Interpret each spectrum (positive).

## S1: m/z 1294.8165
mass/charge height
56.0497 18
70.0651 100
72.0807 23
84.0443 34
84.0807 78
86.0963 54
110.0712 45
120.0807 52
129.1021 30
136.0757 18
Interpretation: By mass alone: 136.0757 C8H10NO+, 129.1021 C6H13N2O+, 120.0807 C8H10N+, 110.0712 C5H8N3+, 86.0963 C5H12N+, 84.0807 C5H10N+, 84.0443 C4H6NO+, 72.0807 C4H10N+, 70.0651 C4H8N+, 56.0497 C3H6N+. Possible markers: 136.0757 (tyrosine immonium), 120.0807 (phenylalanine immonium), 110.0712 (histidine immonium). tR 306 s.

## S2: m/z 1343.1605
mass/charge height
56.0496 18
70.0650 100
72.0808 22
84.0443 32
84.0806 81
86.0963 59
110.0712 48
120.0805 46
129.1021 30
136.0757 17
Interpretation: By mass alone: 136.0757 C8H10NO+, 129.1021 C6H13N2O+, 120.0805 C8H10N+, 110.0712 C5H8N3+, 86.0963 C5H12N+, 84.0806 C5H10N+, 84.0443 C4H6NO+, 72.0808 C4H10N+, 70.0650 C4H8N+, 56.0496 C3H6N+. Possible markers: 136.0757 (tyrosine immonium), 120.0805 (phenylalanine immonium), 110.0712 (histidine immonium). tR 306 s.

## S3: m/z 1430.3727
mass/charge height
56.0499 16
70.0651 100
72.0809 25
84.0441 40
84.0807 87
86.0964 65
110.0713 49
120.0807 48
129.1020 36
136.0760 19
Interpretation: By mass alone: 136.0760 C8H10NO+, 129.1020 C6H13N2O+, 120.0807 C8H10N+, 110.0713 C5H8N3+, 86.0964 C5H12N+, 84.0807 C5H10N+, 84.0441 C4H6NO+, 72.0809 C4H10N+, 70.0651 C4H8N+, 56.0499 C3H6N+. Possible markers: 136.0760 (tyrosine immonium), 120.0807 (phenylalanine immonium), 110.0713 (histidine immonium). tR 306 s.

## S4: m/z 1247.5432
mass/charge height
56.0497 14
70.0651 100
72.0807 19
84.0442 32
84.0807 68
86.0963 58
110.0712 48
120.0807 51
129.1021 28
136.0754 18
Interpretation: By mass alone: 136.0754 C8H10NO+, 129.1021 C6H13N2O+, 120.0807 C8H10N+, 110.0712 C5H8N3+, 86.0963 C5H12N+, 84.0807 C5H10N+, 84.0442 C4H6NO+, 72.0807 C4H10N+, 70.0651 C4H8N+, 56.0497 C3H6N+. Possible markers: 136.0754 (tyrosine immonium), 120.0807 (phenylalanine immonium), 110.0712 (histidine immonium). tR 307 s.

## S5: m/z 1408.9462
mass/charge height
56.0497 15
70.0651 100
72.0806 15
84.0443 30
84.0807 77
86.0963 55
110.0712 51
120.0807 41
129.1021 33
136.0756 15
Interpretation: By mass alone: 136.0756 C8H10NO+, 129.1021 C6H13N2O+, 120.0807 C8H10N+, 110.0712 C5H8N3+, 86.0963 C5H12N+, 84.0807 C5H10N+, 84.0443 C4H6NO+, 72.0806 C4H10N+, 70.0651 C4H8N+, 56.0497 C3H6N+. Possible markers: 120.0807 (phenylalanine immonium), 110.0712 (histidine immonium), 86.0963 (leucine or isoleucine immonium). tR 307 s.

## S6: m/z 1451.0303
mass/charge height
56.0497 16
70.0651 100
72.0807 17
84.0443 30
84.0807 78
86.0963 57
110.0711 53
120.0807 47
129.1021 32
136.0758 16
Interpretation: By mass alone: 136.0758 C8H10NO+, 129.1021 C6H13N2O+, 120.0807 C8H10N+, 110.0711 C5H8N3+, 86.0963 C5H12N+, 84.0807 C5H10N+, 84.0443 C4H6NO+, 72.0807 C4H10N+, 70.0651 C4H8N+, 56.0497 C3H6N+. Possible markers: 136.0758 (tyrosine immonium), 120.0807 (phenylalanine immonium), 110.0711 (histidine immonium). tR 308 s.

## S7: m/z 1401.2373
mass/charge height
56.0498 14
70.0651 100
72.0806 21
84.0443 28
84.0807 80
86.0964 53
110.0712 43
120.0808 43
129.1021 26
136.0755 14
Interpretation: By mass alone: 136.0755 C8H10NO+, 129.1021 C6H13N2O+, 120.0808 C8H10N+, 110.0712 C5H8N3+, 86.0964 C5H12N+, 84.0807 C5H10N+, 84.0443 C4H6NO+, 72.0806 C4H10N+, 70.0651 C4H8N+, 56.0498 C3H6N+. Possible markers: 120.0808 (phenylalanine immonium), 110.0712 (histidine immonium), 86.0964 (leucine or isoleucine immonium). tR 308 s.

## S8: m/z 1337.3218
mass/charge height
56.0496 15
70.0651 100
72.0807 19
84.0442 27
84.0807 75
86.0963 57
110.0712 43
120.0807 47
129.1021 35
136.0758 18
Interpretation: By mass alone: 136.0758 C8H10NO+, 129.1021 C6H13N2O+, 120.0807 C8H10N+, 110.0712 C5H8N3+, 86.0963 C5H12N+, 84.0807 C5H10N+, 84.0442 C4H6NO+, 72.0807 C4H10N+, 70.0651 C4H8N+, 56.0496 C3H6N+. Possible markers: 136.0758 (tyrosine immonium), 120.0807 (phenylalanine immonium), 110.0712 (histidine immonium). tR 308 s.

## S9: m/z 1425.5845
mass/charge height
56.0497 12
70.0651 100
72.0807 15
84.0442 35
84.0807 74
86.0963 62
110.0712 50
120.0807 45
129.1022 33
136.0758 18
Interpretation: By mass alone: 136.0758 C8H10NO+, 129.1022 C6H13N2O+, 120.0807 C8H10N+, 110.0712 C5H8N3+, 86.0963 C5H12N+, 84.0807 C5H10N+, 84.0442 C4H6NO+, 72.0807 C4H10N+, 70.0651 C4H8N+, 56.0497 C3H6N+. Possible markers: 136.0758 (tyrosine immonium), 120.0807 (phenylalanine immonium), 110.0712 (histidine immonium). tR 308 s.

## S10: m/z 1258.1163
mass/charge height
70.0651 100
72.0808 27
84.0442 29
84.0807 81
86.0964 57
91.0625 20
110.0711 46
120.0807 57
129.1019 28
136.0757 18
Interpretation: By mass alone: 136.0757 C8H10NO+, 129.1019 C6H13N2O+, 120.0807 C8H10N+, 110.0711 C5H8N3+, 86.0964 C5H12N+, 84.0807 C5H10N+, 84.0442 C4H6NO+, 72.0808 C4H10N+, 70.0651 C4H8N+. Possible markers: 136.0757 (tyrosine immonium), 120.0807 (phenylalanine immonium), 110.0711 (histidine immonium). tR 309 s.

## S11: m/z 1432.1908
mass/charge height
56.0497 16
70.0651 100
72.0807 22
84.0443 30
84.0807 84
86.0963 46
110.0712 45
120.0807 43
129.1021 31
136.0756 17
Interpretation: By mass alone: 136.0756 C8H10NO+, 129.1021 C6H13N2O+, 120.0807 C8H10N+, 110.0712 C5H8N3+, 86.0963 C5H12N+, 84.0807 C5H10N+, 84.0443 C4H6NO+, 72.0807 C4H10N+, 70.0651 C4H8N+, 56.0497 C3H6N+. Possible markers: 136.0756 (tyrosine immonium), 120.0807 (phenylalanine immonium), 110.0712 (histidine immonium). tR 309 s.

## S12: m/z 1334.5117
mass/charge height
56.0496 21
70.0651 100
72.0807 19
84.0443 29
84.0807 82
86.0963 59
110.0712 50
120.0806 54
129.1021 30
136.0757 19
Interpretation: By mass alone: 136.0757 C8H10NO+, 129.1021 C6H13N2O+, 120.0806 C8H10N+, 110.0712 C5H8N3+, 86.0963 C5H12N+, 84.0807 C5H10N+, 84.0443 C4H6NO+, 72.0807 C4H10N+, 70.0651 C4H8N+, 56.0496 C3H6N+. Possible markers: 136.0757 (tyrosine immonium), 120.0806 (phenylalanine immonium), 110.0712 (histidine immonium). tR 309 s.

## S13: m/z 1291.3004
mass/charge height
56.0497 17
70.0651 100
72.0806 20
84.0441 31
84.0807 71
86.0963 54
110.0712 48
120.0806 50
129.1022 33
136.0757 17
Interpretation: By mass alone: 136.0757 C8H10NO+, 129.1022 C6H13N2O+, 120.0806 C8H10N+, 110.0712 C5H8N3+, 86.0963 C5H12N+, 84.0807 C5H10N+, 84.0441 C4H6NO+, 72.0806 C4H10N+, 70.0651 C4H8N+, 56.0497 C3H6N+. Possible markers: 136.0757 (tyrosine immonium), 120.0806 (phenylalanine immonium), 110.0712 (histidine immonium). tR 309 s.

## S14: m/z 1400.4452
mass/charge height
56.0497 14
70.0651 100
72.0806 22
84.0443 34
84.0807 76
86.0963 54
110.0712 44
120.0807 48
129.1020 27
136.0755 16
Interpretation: By mass alone: 136.0755 C8H10NO+, 129.1020 C6H13N2O+, 120.0807 C8H10N+, 110.0712 C5H8N3+, 86.0963 C5H12N+, 84.0807 C5H10N+, 84.0443 C4H6NO+, 72.0806 C4H10N+, 70.0651 C4H8N+, 56.0497 C3H6N+. Possible markers: 136.0755 (tyrosine immonium), 120.0807 (phenylalanine immonium), 110.0712 (histidine immonium). tR 309 s.

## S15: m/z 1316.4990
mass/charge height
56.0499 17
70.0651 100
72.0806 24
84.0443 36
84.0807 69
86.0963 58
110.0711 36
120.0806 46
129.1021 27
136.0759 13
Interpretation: By mass alone: 136.0759 C8H10NO+, 129.1021 C6H13N2O+, 120.0806 C8H10N+, 110.0711 C5H8N3+, 86.0963 C5H12N+, 84.0807 C5H10N+, 84.0443 C4H6NO+, 72.0806 C4H10N+, 70.0651 C4H8N+, 56.0499 C3H6N+. Possible markers: 120.0806 (phenylalanine immonium), 110.0711 (histidine immonium), 86.0963 (leucine or isoleucine immonium). tR 311 s.

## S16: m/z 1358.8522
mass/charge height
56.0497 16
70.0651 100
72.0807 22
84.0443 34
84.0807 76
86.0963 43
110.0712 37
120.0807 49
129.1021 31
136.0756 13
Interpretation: By mass alone: 136.0756 C8H10NO+, 129.1021 C6H13N2O+, 120.0807 C8H10N+, 110.0712 C5H8N3+, 86.0963 C5H12N+, 84.0807 C5H10N+, 84.0443 C4H6NO+, 72.0807 C4H10N+, 70.0651 C4H8N+, 56.0497 C3H6N+. Possible markers: 120.0807 (phenylalanine immonium), 110.0712 (histidine immonium), 86.0963 (leucine or isoleucine immonium). tR 311 s.

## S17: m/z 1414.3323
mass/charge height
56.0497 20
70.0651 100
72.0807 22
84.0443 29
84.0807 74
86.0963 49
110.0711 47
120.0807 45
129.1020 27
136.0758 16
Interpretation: By mass alone: 136.0758 C8H10NO+, 129.1020 C6H13N2O+, 120.0807 C8H10N+, 110.0711 C5H8N3+, 86.0963 C5H12N+, 84.0807 C5H10N+, 84.0443 C4H6NO+, 72.0807 C4H10N+, 70.0651 C4H8N+, 56.0497 C3H6N+. Possible markers: 136.0758 (tyrosine immonium), 120.0807 (phenylalanine immonium), 110.0711 (histidine immonium). tR 312 s.

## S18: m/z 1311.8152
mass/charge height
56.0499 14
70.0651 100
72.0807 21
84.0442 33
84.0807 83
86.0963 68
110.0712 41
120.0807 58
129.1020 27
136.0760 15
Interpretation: By mass alone: 136.0760 C8H10NO+, 129.1020 C6H13N2O+, 120.0807 C8H10N+, 110.0712 C5H8N3+, 86.0963 C5H12N+, 84.0807 C5H10N+, 84.0442 C4H6NO+, 72.0807 C4H10N+, 70.0651 C4H8N+, 56.0499 C3H6N+. Possible markers: 120.0807 (phenylalanine immonium), 110.0712 (histidine immonium), 86.0963 (leucine or isoleucine immonium). tR 313 s.

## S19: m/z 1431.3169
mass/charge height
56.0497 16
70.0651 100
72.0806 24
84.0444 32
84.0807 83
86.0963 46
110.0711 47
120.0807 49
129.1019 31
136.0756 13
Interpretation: By mass alone: 136.0756 C8H10NO+, 129.1019 C6H13N2O+, 120.0807 C8H10N+, 110.0711 C5H8N3+, 86.0963 C5H12N+, 84.0807 C5H10N+, 84.0444 C4H6NO+, 72.0806 C4H10N+, 70.0651 C4H8N+, 56.0497 C3H6N+. Possible markers: 120.0807 (phenylalanine immonium), 110.0711 (histidine immonium), 84.0807 (lysine or pipecolate immonium). tR 313 s.

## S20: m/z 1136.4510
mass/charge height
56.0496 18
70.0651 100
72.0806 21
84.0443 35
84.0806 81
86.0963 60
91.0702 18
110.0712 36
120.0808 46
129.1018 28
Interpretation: By mass alone: 129.1018 C6H13N2O+, 120.0808 C8H10N+, 110.0712 C5H8N3+, 86.0963 C5H12N+, 84.0806 C5H10N+, 84.0443 C4H6NO+, 72.0806 C4H10N+, 70.0651 C4H8N+, 56.0496 C3H6N+. Possible markers: 120.0808 (phenylalanine immonium), 110.0712 (histidine immonium), 86.0963 (leucine or isoleucine immonium). tR 313 s.

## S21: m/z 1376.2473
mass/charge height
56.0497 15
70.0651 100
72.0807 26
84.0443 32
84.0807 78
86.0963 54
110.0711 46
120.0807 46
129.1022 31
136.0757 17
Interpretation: By mass alone: 136.0757 C8H10NO+, 129.1022 C6H13N2O+, 120.0807 C8H10N+, 110.0711 C5H8N3+, 86.0963 C5H12N+, 84.0807 C5H10N+, 84.0443 C4H6NO+, 72.0807 C4H10N+, 70.0651 C4H8N+, 56.0497 C3H6N+. Possible markers: 136.0757 (tyrosine immonium), 120.0807 (phenylalanine immonium), 110.0711 (histidine immonium). tR 314 s.

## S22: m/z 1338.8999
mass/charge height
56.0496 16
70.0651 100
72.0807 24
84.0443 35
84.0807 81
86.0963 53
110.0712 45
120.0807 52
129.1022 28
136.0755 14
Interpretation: By mass alone: 136.0755 C8H10NO+, 129.1022 C6H13N2O+, 120.0807 C8H10N+, 110.0712 C5H8N3+, 86.0963 C5H12N+, 84.0807 C5H10N+, 84.0443 C4H6NO+, 72.0807 C4H10N+, 70.0651 C4H8N+, 56.0496 C3H6N+. Possible markers: 120.0807 (phenylalanine immonium), 110.0712 (histidine immonium), 84.0807 (lysine or pipecolate immonium). tR 314 s.

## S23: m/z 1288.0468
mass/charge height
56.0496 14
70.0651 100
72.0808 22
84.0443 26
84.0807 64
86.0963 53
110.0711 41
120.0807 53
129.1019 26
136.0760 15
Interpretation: By mass alone: 136.0760 C8H10NO+, 129.1019 C6H13N2O+, 120.0807 C8H10N+, 110.0711 C5H8N3+, 86.0963 C5H12N+, 84.0807 C5H10N+, 84.0443 C4H6NO+, 72.0808 C4H10N+, 70.0651 C4H8N+, 56.0496 C3H6N+. Possible markers: 120.0807 (phenylalanine immonium), 110.0711 (histidine immonium), 86.0963 (leucine or isoleucine immonium). tR 314 s.

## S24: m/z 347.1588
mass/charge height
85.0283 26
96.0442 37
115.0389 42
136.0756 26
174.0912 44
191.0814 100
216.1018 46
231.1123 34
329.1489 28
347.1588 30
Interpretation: Best ion formula, uncertain: C18H23N2O5+. tR 315 s.
Assigned peaks: 85.0283 = C4H5O2+; 96.0442 = C5H6NO+; 115.0389 = C5H7O3+; 136.0756 = C8H10NO+; 174.0912 = C11H12NO+; 191.0814 = C10H11N2O2+; 216.1018 = C13H14NO2+; 231.1123 = C13H15N2O2+; 329.1489 = C18H21N2O4+ (loss of H2O); 347.1588 = C18H23N2O5+ (precursor)

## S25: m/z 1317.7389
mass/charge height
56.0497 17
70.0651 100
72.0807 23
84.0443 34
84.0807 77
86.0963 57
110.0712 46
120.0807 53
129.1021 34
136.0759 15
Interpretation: By mass alone: 136.0759 C8H10NO+, 129.1021 C6H13N2O+, 120.0807 C8H10N+, 110.0712 C5H8N3+, 86.0963 C5H12N+, 84.0807 C5H10N+, 84.0443 C4H6NO+, 72.0807 C4H10N+, 70.0651 C4H8N+, 56.0497 C3H6N+. Possible markers: 120.0807 (phenylalanine immonium), 110.0712 (histidine immonium), 86.0963 (leucine or isoleucine immonium). tR 315 s.

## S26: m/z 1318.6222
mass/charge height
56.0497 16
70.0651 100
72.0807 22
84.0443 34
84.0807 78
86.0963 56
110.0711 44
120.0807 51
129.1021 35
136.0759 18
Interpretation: Ion C68H88N9O18+, likely [2M+NH4]+ of C34H42N4O9; structure open. This ion alone may not settle the call. tR 315 s.
Assigned peaks: 56.0497 = C3H6N+; 70.0651 = C4H8N+; 72.0807 = C4H10N+; 84.0443 = C4H6NO+; 84.0807 = C5H10N+; 86.0963 = C5H12N+; 110.0711 = C5H8N3+; 120.0807 = C8H10N+; 129.1021 = C6H13N2O+; 136.0759 = C8H10NO+

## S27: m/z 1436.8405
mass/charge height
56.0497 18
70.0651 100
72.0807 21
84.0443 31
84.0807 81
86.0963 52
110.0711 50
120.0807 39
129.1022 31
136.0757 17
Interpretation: By mass alone: 136.0757 C8H10NO+, 129.1022 C6H13N2O+, 120.0807 C8H10N+, 110.0711 C5H8N3+, 86.0963 C5H12N+, 84.0807 C5H10N+, 84.0443 C4H6NO+, 72.0807 C4H10N+, 70.0651 C4H8N+, 56.0497 C3H6N+. Possible markers: 136.0757 (tyrosine immonium), 120.0807 (phenylalanine immonium), 110.0711 (histidine immonium). tR 316 s.

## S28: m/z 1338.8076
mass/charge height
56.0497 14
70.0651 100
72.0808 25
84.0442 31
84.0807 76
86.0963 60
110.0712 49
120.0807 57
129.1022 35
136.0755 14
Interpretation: By mass alone: 136.0755 C8H10NO+, 129.1022 C6H13N2O+, 120.0807 C8H10N+, 110.0712 C5H8N3+, 86.0963 C5H12N+, 84.0807 C5H10N+, 84.0442 C4H6NO+, 72.0808 C4H10N+, 70.0651 C4H8N+, 56.0497 C3H6N+. Possible markers: 120.0807 (phenylalanine immonium), 110.0712 (histidine immonium), 86.0963 (leucine or isoleucine immonium). tR 316 s.

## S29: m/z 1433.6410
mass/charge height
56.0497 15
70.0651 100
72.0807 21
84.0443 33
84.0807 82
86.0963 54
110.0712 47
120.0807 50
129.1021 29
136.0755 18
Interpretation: By mass alone: 136.0755 C8H10NO+, 129.1021 C6H13N2O+, 120.0807 C8H10N+, 110.0712 C5H8N3+, 86.0963 C5H12N+, 84.0807 C5H10N+, 84.0443 C4H6NO+, 72.0807 C4H10N+, 70.0651 C4H8N+, 56.0497 C3H6N+. Possible markers: 136.0755 (tyrosine immonium), 120.0807 (phenylalanine immonium), 110.0712 (histidine immonium). tR 316 s.

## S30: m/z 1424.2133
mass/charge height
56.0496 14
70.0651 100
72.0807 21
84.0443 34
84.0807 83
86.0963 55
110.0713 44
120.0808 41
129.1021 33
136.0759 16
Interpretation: By mass alone: 136.0759 C8H10NO+, 129.1021 C6H13N2O+, 120.0808 C8H10N+, 110.0713 C5H8N3+, 86.0963 C5H12N+, 84.0807 C5H10N+, 84.0443 C4H6NO+, 72.0807 C4H10N+, 70.0651 C4H8N+, 56.0496 C3H6N+. Possible markers: 136.0759 (tyrosine immonium), 120.0808 (phenylalanine immonium), 110.0713 (histidine immonium). tR 316 s.

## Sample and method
Sample origin: Mus musculus
Mass spectrometer: Q Exactive
Study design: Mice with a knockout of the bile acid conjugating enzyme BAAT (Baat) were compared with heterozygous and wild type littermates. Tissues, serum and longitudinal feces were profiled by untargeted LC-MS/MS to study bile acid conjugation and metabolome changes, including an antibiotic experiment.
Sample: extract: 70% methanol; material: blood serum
Study: BAAT knockout mouse metabolome
Tags: Mouse, bile acid, BAAT
MassIVE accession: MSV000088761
